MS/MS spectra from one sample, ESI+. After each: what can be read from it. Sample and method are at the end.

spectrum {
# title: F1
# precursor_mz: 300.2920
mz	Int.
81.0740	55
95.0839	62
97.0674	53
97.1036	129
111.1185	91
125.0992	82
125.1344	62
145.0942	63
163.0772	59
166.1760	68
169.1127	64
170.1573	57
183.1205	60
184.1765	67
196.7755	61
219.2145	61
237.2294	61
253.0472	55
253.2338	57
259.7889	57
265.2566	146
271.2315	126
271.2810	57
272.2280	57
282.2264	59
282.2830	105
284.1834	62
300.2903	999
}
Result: Ion formula probably C18H38NO2+. A better scan would help confirm this. RT 7.3 min.

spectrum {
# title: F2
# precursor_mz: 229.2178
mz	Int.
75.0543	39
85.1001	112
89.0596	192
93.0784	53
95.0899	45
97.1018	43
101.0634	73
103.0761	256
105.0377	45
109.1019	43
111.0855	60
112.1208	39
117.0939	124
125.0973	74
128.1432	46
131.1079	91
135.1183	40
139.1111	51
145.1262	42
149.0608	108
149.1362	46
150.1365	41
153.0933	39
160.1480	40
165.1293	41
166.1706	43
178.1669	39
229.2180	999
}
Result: Fragments with one fitting formula: 97.1018 C7H13+, 89.0596 C4H9O2+. Possible markers: 89.0596 (polyethylene glycol unit). RT 7.0 min.

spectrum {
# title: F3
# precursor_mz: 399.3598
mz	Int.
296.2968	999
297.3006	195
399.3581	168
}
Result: Ion formula C23H47N2O3+; adduct and structure open. RT 6.0 min.

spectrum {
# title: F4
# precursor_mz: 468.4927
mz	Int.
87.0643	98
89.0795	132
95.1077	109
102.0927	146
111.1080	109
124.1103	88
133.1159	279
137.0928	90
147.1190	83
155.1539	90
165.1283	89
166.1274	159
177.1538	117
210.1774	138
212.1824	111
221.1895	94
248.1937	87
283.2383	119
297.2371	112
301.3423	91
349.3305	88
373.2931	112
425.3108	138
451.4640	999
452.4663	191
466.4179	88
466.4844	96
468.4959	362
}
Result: Losses from the precursor: NH3 to 451.4640. Fragments with one fitting formula: 155.1539 C9H19N2+. RT 6.3 min.

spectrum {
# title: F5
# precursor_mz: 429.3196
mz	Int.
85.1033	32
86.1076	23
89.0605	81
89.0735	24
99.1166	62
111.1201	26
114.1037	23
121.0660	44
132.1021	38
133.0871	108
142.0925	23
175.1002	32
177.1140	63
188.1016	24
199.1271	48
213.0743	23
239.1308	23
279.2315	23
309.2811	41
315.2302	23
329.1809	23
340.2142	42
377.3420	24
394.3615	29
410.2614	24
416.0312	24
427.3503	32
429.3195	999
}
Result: Ion formula probably C22H46NaO6+. Another ion of the same compound would help confirm this. RT 6.5 min.

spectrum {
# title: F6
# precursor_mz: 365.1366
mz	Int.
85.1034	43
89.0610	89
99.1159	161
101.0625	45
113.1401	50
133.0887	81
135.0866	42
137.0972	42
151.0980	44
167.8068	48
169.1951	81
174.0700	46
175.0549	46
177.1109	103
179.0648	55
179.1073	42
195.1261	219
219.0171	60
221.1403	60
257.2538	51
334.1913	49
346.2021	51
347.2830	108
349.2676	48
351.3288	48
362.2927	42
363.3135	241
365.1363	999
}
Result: Ion formula C20H22NaO5+; adduct and structure open. Another ion of the same compound would help confirm this. RT 6.5 min.

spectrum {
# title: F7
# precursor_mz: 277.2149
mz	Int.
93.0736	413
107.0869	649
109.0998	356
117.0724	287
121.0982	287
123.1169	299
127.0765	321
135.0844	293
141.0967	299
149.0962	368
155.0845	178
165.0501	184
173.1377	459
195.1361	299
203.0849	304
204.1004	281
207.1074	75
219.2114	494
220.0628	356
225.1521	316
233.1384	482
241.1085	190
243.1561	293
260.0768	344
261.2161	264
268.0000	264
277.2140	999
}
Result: Ion formula probably C16H30NaO2+. Another ion of the same compound would help confirm this. RT 7.2 min.

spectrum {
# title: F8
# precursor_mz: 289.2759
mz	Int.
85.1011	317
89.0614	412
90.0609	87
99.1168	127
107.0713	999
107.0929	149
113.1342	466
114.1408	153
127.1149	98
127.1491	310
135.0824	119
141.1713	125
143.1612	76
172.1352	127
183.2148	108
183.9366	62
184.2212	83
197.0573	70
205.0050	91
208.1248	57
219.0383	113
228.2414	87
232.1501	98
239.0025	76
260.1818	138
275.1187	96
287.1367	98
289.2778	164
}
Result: Fragments with one fitting formula: 85.1011 C6H13+. RT 6.9 min.

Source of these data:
Source: Homo sapiens
Instrument: maXis
Preparation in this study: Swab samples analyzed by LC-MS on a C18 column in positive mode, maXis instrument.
Material: skin swab, chest
Method: C18 column, positive mode, maXis
Study: Surferbiome London
Keywords: surferbiome, american gut
MassIVE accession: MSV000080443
